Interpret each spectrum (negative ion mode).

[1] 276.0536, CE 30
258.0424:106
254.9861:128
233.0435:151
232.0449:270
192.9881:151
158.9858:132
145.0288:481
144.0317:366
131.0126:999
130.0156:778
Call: Formula candidates: C13H11ClN3O2- (score 0.23, explains 51%). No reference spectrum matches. tR 12.5 min.

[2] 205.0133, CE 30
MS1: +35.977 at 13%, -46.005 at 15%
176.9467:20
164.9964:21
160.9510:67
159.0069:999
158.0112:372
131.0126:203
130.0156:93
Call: Best ion formula, uncertain: C10H5O5-. Another ion of the same compound would help confirm this. Estimated probability 0.74. tR 12.6 min.

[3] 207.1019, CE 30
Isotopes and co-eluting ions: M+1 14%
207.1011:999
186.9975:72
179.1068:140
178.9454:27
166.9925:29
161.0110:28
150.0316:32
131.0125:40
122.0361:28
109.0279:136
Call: Best ion formula, uncertain: C12H15O3-. Estimated probability 0.83. tR 12.6 min.
Chance of each structure for C12H16O3 [M-H]-: 2,4-dihydroxy-6-pentylbenzaldehyde, CCCCCc1cc(O)cc(O)c1C=O 9%; CCCCCc1c(O)ccc(O)c1C=O (in silico) 8%; 1-(2,3-dihydroxyphenyl)hexan-1-one, CCCCCC(=O)c1cccc(O)c1O 5%; 2,5-dihydroxy-4-(3-methylbutyl)benzaldehyde, CC(C)CCc1cc(O)c(C=O)cc1O 3%; none of these 75%
Assigned peaks: 207.1011: precursor; 179.1068: C11H15O2- loss of CO; 150.0316: C8H6O3-•; 122.0361: C7H6O2-•; 109.0279: C6H5O2- loss of C6H10O

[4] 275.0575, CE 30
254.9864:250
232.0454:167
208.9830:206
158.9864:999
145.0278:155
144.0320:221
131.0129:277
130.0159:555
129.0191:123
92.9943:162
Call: Likely nickel adduct ion: NiC12H15N3O-. Estimated probability 0.51. tR 12.6 min.

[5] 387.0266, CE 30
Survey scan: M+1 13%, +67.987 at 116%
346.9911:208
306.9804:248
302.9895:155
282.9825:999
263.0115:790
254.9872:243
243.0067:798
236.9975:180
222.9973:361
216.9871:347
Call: Formula candidates: C15H10F3N2O5S- (score 0.12, explains 88%). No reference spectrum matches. tR 12.6 min.

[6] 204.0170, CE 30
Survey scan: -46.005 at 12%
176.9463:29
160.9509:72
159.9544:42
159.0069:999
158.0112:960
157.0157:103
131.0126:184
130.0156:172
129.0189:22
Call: Losses from the precursor: CH2O2 to 158.0112, C2H2O3 to 130.0156. No confident formula. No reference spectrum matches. tR 12.6 min.

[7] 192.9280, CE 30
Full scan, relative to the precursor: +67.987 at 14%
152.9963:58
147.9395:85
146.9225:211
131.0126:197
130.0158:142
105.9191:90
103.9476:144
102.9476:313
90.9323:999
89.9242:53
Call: Likely inorganic or metal-containing ion. Estimated probability 0.80. tR 12.7 min.

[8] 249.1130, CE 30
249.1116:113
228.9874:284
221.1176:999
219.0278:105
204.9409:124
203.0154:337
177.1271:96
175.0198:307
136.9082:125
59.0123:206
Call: Ion C14H17O4-, likely [M-H]- of C14H18O4; structure open. Some main peaks are unassigned, so the spectrum may be mixed. tR 12.7 min.

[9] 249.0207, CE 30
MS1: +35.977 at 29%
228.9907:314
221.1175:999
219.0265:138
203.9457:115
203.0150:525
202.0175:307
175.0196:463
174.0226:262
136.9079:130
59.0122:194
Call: Losses from the precursor: C2H2O3 to 175.0196. No confident formula. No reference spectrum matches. tR 12.7 min.

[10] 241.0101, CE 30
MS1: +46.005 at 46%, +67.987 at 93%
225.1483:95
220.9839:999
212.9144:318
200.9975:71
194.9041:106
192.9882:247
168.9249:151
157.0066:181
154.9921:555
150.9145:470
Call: Best ion formula, uncertain: C6H4F7O2-. This spectrum alone may not be enough to confirm it. tR 12.7 min.

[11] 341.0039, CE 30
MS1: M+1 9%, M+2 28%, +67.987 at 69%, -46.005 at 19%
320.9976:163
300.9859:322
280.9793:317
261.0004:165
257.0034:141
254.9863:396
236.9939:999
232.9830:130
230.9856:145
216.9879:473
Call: Likely metal adduct ion. Estimated probability 0.52. tR 12.7 min.

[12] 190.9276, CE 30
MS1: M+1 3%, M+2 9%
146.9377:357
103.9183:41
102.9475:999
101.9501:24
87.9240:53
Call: Likely inorganic or metal-containing ion. Estimated probability 0.80. tR 12.7 min.

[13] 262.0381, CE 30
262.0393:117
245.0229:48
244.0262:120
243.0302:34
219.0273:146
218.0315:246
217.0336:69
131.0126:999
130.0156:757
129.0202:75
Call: Likely metal adduct ion. Estimated probability 0.60. tR 12.9 min.

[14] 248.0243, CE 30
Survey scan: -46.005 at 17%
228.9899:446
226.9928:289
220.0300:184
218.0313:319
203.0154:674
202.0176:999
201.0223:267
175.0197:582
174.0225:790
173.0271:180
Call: Losses from the precursor: CH2O2 to 202.0176, C2H2O3 to 174.0225. No confident formula. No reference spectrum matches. tR 12.9 min.

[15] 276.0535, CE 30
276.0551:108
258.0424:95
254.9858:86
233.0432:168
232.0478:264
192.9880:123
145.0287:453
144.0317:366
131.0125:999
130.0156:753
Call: Formula candidates: C13H11ClN3O2- (score 0.24, explains 56%). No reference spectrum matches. tR 12.9 min.

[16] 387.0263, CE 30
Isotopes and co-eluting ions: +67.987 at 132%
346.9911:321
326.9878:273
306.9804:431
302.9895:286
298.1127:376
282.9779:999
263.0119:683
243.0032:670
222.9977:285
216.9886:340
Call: Formula candidates: C15H10F3N2O5S- (score 0.53, explains 84%). The first would be C15H11F3N2O5S as [M-H]-. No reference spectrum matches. tR 13.0 min.

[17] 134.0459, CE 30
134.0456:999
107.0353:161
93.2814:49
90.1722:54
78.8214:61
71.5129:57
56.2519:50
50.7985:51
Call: Best ion formula, uncertain: C4H8NO4-. A better scan would help confirm this. tR 13.0 min.

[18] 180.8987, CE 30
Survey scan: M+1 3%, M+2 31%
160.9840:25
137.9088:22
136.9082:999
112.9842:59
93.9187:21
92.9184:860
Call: Likely inorganic or metal-containing ion. Estimated probability 0.80. tR 13.0 min.

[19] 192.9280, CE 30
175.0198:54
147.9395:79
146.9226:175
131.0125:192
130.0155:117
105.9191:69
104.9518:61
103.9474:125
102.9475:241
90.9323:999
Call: Likely inorganic or metal-containing ion. Estimated probability 0.80. tR 13.0 min.

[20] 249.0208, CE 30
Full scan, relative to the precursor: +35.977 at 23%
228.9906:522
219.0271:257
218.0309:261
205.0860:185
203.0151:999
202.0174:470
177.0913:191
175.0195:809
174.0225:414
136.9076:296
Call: Losses from the precursor: C2H2O3 to 175.0195. No confident formula. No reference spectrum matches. tR 13.0 min.

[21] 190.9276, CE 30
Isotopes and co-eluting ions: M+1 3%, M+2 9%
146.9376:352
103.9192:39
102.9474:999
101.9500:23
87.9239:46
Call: Likely inorganic or metal-containing ion. Estimated probability 0.80. tR 13.1 min.

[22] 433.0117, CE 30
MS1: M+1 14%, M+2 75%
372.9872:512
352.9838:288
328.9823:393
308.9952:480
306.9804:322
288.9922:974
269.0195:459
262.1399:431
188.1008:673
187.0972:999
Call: Losses from the precursor: C2H4O2 to 372.9872. No confident formula. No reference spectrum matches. tR 13.1 min.

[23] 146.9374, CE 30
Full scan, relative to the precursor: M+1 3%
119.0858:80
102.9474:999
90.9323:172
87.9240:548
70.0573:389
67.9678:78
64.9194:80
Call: Likely inorganic or metal-containing ion. A better scan would help confirm this. Estimated probability 0.78. tR 13.1 min.

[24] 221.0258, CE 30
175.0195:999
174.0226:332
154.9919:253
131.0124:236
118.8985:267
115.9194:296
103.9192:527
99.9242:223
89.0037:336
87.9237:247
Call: Losses from the precursor: CH2O2 to 175.0195. No confident formula. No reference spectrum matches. tR 13.1 min.

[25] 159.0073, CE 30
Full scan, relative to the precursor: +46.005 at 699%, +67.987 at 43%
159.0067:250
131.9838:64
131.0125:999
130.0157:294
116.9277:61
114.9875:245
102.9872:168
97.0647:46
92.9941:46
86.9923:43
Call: Ion C9H3O3-, likely [M-H]- of C9H4O3; structure open. Estimated probability 0.83. tR 13.2 min.

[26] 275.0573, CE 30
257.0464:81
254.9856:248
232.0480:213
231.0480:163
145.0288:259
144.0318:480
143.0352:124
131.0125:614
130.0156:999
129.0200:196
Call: Likely nickel adduct ion: NiC12H15N3O-. Estimated probability 0.51. tR 13.2 min.

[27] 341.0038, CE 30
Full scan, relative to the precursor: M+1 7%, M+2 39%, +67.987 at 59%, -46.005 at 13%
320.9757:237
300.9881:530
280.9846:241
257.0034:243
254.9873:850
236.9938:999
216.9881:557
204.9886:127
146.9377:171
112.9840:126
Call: Likely metal adduct ion. Estimated probability 0.52. tR 13.2 min.

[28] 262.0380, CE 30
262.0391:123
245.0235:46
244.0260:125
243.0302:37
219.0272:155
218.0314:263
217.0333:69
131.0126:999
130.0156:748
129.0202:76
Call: Likely metal adduct ion. Estimated probability 0.60. tR 13.2 min.

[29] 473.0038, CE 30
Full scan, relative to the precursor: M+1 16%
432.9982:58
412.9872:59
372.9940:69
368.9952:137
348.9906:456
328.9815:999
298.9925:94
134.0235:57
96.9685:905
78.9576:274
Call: Likely inorganic or metal-containing ion. Estimated probability 0.80. tR 13.2 min.

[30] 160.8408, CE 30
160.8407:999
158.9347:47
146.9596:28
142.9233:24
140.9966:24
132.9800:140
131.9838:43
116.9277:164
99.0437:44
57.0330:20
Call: Likely inorganic or metal-containing ion. A better scan would help confirm this. Estimated probability 0.78. tR 13.2 min.

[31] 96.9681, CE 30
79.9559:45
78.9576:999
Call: Likely inorganic or metal-containing ion. Estimated probability 0.65. tR 13.2 min.

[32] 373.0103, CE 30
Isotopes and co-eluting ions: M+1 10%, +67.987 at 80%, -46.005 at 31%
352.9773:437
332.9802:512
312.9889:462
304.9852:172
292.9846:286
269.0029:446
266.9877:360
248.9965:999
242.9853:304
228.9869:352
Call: Likely metal adduct ion. Estimated probability 0.61. tR 13.2 min.

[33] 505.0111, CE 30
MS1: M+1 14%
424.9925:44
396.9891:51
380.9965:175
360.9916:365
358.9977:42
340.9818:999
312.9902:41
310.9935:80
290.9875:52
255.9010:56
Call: Likely inorganic or metal-containing ion. A better scan would help confirm this. Estimated probability 0.78. tR 13.3 min.

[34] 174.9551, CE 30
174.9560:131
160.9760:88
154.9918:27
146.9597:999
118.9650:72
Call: Likely calcium adduct ion: CaC3H3O6-. A better scan would help confirm this. Estimated probability 0.86. tR 13.3 min.

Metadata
Sample origin: Homo sapiens
MS platform: Agilent 6545 QTOF
Preparation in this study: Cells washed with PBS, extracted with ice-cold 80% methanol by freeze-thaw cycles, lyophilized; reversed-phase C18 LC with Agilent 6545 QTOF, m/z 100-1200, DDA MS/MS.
Extract: 80% methanol
Strain: MDA-MB-231
Material: breast cancer cells
Genotype: control (empty vector)
Sample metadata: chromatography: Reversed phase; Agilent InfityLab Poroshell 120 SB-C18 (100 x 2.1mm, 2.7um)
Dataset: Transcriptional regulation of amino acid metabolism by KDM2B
